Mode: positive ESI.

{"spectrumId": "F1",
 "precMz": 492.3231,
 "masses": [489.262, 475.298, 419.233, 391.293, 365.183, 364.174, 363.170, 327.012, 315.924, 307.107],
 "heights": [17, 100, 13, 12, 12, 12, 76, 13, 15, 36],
 "ion": ["", "C30H39N2O3+ (NH3 lost)", "C26H31N2O3+ (C4H11N lost)", "", "", "", "C22H23N2O3+", "", "", "C18H15N2O3+"]}
Annotation: Tentative composition C30H42N3O3+. Retention 9.0 min.

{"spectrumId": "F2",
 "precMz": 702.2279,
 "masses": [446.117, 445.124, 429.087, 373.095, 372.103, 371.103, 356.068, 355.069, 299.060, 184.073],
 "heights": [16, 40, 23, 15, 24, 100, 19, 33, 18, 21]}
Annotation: Ranked ion formulas (unconfirmed): C30H40NO18+ (96% of fragment height). Retention 8.3 min.

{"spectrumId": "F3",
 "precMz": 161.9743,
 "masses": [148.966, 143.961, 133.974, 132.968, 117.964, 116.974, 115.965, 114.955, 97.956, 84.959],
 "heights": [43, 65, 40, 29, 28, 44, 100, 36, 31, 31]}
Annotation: Reads as inorganic or metal-containing ion. Retention 10.0 min.

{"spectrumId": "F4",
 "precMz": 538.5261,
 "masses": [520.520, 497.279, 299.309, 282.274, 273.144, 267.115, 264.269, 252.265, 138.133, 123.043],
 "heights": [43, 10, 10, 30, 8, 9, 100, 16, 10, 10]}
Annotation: Likely the lipid Cer 34:1;O2 (C34H67NO3, [M+H]+). Retention 9.5 min.

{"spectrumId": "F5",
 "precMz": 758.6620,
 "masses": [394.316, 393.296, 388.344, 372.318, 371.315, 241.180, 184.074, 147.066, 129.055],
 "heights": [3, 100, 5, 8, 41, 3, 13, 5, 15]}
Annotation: Tentative composition C44H88NO8+. Another ion of the same compound would help confirm this. Retention 8.1 min.

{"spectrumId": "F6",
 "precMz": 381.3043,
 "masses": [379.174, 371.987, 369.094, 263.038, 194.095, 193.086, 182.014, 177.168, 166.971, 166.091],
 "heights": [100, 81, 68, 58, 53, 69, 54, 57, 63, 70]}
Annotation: Tentative composition C21H42NaO4+. Another ion of the same compound would help confirm this. Much of the strong signal is not assigned to this ion. Retention 7.6 min.

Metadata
Sample origin: Homo sapiens
MS platform: maXis
Study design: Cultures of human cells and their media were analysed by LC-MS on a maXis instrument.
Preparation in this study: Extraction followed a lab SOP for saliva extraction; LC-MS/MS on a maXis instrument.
This injection: method: maXis; material: cell culture
Title: Human cell cultures
